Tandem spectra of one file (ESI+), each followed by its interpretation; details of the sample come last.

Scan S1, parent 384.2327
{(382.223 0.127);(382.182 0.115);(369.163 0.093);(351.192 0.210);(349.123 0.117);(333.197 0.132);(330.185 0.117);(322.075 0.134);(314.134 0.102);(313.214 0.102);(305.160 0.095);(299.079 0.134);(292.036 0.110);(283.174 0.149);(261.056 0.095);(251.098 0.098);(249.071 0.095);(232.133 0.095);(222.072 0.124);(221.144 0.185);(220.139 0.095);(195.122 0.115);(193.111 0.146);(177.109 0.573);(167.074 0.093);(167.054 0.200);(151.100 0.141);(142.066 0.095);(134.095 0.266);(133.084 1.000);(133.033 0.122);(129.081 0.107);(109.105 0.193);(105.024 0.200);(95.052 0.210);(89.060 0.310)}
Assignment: Small ions: 142.066 C10H8N+, 89.060 C4H9O2+. Possible markers: 89.060 (polyethylene glycol unit). No confident formula. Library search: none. Elutes at 3.2 min.

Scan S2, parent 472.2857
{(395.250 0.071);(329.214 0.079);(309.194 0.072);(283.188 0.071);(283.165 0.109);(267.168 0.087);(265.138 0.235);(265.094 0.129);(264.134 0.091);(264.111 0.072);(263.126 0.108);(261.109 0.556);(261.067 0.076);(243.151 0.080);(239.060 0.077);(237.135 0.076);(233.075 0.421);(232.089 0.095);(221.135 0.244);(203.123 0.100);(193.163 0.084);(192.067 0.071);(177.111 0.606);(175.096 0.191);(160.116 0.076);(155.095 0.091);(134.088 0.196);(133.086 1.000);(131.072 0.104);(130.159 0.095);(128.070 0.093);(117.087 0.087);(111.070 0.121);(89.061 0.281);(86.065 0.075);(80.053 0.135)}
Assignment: Small ions: 130.159 C8H20N+, 89.061 C4H9O2+. Possible markers: 89.061 (polyethylene glycol unit). No confident formula. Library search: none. Elutes at 3.4 min.

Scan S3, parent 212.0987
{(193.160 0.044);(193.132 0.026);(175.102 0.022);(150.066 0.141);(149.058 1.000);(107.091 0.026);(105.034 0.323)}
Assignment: Likely 2-(2-Hydroxyethoxy)ethyl benzoate, O=C(OCCOCCO)c1ccccc1 (C11H14O4, [M+H]+). Likely class: Benzene and substituted derivatives. The selected precursor is its M+1 isotope peak. Elutes at 3.4 min.

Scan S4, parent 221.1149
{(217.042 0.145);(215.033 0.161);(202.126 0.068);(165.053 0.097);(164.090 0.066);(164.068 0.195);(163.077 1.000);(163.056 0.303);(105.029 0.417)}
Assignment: The ion is C13H17O3+. This scan alone may not settle the call. Elutes at 5.2 min.

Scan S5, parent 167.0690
{(162.012 0.060);(149.059 0.049) "C9H9O2+ loss of H2O";(123.043 0.057) "C7H7O2+ loss of C2H4O";(107.041 0.056);(106.037 0.277);(105.033 1.000) "C7H5O+ benzoyl";(104.999 0.078)}
Assignment: Likely 2-Hydroxyethyl benzoate, O=C(OCCO)c1ccccc1 (C9H10O3, [M+H]+). Elutes at 3.0 min.
Chance of each structure for C9H10O3 [M+H]+: 2-Hydroxyethyl benzoate, O=C(OCCO)c1ccccc1 (0.71); something else (0.29)

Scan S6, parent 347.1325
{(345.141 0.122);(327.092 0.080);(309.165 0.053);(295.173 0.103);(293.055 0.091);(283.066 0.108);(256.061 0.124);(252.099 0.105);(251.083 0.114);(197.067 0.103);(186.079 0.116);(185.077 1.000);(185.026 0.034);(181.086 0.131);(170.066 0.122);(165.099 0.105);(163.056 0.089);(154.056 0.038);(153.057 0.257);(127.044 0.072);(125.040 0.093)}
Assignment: Likely formula C15H22O9 ([M+H]+, ion C15H23O9+). Some main peaks are unassigned, so the spectrum may be mixed. Elutes at 2.1 min.

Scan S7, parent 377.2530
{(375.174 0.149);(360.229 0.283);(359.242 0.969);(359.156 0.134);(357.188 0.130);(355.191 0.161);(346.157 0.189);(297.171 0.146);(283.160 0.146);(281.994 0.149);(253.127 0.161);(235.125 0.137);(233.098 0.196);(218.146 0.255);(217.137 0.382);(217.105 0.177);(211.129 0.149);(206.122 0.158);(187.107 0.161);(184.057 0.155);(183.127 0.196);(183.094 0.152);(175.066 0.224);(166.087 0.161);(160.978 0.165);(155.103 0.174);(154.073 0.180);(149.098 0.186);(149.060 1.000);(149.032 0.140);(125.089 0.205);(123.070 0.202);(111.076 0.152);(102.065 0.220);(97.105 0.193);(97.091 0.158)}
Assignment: Mass differences fit NH3 to 360.229, H2O to 359.242. No confident formula. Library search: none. Elutes at 4.0 min.

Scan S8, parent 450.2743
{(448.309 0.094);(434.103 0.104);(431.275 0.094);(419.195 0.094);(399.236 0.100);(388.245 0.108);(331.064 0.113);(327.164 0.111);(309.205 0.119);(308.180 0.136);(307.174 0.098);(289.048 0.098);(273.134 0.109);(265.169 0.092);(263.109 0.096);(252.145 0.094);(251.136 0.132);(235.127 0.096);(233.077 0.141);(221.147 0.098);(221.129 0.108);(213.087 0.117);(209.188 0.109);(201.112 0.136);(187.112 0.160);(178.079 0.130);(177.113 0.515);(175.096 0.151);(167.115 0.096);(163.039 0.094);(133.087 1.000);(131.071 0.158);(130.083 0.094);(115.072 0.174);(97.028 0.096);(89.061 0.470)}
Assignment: Small ions: 89.061 C4H9O2+. Possible markers: 89.061 (polyethylene glycol unit). No confident formula. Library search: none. Elutes at 3.3 min.

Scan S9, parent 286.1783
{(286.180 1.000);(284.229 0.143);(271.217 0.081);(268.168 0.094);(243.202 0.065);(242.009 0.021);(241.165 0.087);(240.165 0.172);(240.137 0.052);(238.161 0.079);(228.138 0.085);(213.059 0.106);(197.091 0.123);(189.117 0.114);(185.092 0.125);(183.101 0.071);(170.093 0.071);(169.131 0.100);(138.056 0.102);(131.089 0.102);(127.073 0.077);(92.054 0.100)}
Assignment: Mass differences fit H2O to 268.168, C2H6O to 240.137. No confident formula. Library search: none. Elutes at 5.9 min.

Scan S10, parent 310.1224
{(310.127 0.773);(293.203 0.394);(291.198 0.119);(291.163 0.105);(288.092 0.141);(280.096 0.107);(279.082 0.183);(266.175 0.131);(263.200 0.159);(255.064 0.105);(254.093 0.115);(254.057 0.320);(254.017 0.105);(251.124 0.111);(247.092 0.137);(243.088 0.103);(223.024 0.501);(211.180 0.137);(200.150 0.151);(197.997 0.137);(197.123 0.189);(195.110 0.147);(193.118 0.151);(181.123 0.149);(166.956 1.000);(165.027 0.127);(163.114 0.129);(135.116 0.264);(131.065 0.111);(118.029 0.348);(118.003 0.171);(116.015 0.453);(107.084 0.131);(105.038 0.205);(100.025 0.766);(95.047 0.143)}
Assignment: Best ion formula, uncertain: C12H25NO4PS+. This scan alone may not settle the call. Elutes at 4.5 min.

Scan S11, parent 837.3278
{(637.347 0.053) "C41H49O6+";(473.149 0.072);(420.150 0.057);(403.150 0.052);(402.139 0.148);(401.157 0.457);(383.131 0.183);(354.114 0.053);(351.129 0.077) "C14H23O10+";(351.110 0.080);(331.123 0.112) "C11H23O11+";(330.106 0.239);(323.125 0.066) "C20H19O4+";(312.136 0.055);(310.125 0.050);(277.038 0.058) "C6H13O12+";(266.110 0.180);(265.110 1.000) "C14H17O5+";(248.108 0.067);(247.095 0.053) "C14H15O4+";(247.075 0.065) "C17H11O2+";(235.091 0.173);(231.086 0.063) "C10H15O6+";(223.096 0.083) "C12H15O4+";(219.099 0.108) "C13H15O3+";(218.079 0.103);(217.085 0.117) "C13H13O3+";(217.063 0.060) "C16H9O+";(206.092 0.152);(205.083 0.361);(204.967 0.055);(203.069 0.070) "C12H11O3+";(188.108 0.052);(173.063 0.176);(167.070 0.267) "C9H11O3+";(167.031 0.072)}
Assignment: Best ion formula, uncertain: C44H53O16+. Elutes at 3.1 min.

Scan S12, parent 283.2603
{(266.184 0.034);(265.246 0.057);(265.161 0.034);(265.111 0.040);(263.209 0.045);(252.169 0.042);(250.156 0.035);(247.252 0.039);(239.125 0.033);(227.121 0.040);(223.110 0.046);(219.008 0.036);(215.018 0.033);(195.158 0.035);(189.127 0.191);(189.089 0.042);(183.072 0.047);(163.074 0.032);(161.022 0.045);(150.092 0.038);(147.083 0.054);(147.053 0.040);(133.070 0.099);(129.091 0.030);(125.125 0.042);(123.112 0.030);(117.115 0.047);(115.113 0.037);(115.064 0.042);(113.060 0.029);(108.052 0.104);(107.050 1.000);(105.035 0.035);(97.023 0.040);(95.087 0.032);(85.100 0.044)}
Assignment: Best ion formula, uncertain: C18H35O2+. This scan alone may not settle the call. Elutes at 3.7 min.

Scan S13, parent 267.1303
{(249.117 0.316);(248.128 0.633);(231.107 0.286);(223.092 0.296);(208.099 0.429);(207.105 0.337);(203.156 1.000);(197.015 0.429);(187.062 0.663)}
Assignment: Best ion formula, uncertain: C11H20N2NaO4+. This spectrum alone may not be enough to confirm it. Elutes at 2.6 min.

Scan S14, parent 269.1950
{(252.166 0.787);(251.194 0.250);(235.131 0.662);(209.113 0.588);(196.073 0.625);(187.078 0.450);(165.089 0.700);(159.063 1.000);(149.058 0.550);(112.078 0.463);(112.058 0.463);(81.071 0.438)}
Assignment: Small ions: 81.071 C6H9+. No confident formula. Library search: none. Elutes at 2.5 min.

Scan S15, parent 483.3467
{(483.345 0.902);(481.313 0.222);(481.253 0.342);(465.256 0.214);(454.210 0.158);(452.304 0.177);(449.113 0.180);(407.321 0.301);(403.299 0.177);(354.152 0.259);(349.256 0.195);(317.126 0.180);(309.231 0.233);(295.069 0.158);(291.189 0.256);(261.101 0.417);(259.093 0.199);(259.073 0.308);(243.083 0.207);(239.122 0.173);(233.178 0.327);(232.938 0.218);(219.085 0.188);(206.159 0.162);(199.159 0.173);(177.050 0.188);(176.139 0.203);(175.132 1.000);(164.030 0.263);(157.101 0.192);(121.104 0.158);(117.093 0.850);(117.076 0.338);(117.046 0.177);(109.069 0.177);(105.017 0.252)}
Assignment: Mass differences fit CH5N to 452.304. Small ions: 117.093 C6H13O2+, 105.017 C3H5O4+. No confident formula. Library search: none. Elutes at 4.4 min.

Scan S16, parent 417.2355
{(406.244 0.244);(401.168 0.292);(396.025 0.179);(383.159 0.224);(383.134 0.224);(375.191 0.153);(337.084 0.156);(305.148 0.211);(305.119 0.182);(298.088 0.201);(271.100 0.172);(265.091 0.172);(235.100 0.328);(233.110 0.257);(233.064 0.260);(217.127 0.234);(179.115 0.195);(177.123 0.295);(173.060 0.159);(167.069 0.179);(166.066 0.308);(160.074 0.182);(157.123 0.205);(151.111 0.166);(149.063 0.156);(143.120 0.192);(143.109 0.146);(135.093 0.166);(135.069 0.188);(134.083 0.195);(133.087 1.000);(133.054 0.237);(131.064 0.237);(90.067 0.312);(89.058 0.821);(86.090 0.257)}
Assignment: Mass differences fit C3H6 to 375.191. Small ions: 89.058 C4H9O2+. Possible markers: 89.058 (polyethylene glycol unit). No confident formula. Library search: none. Elutes at 3.3 min.

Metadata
Source: Homo sapiens
Acquired on: maXis
Study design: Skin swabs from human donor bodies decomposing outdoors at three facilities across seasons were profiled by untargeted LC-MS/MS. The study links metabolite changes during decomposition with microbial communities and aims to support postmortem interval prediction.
Sample: clinical group: deceased; material: skin swab; method: reverse phase C18, positive ESI, maXis II; treatment: decomposition of donor body outdoors; extract: 80% methanol
Title: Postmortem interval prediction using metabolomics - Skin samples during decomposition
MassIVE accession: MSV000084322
